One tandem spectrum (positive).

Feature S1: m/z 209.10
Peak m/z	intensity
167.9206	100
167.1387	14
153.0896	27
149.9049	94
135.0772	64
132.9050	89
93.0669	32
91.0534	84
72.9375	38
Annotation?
Likely inorganic or metal-containing ion. A better scan would help confirm this. Confidence 0.78. RT 1131 s.

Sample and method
Species: Mus musculus
Acquired on: ABI Sciex 5600 TripleTOF
Run details: material: serum; genotype: Ahr heterozygous (Ahr+/-); treatment: none (chow diet); chromatography: Reversed phase; ACQUITY UPLC BEH C18 (100 x 2.1mm,1.7um)
Title: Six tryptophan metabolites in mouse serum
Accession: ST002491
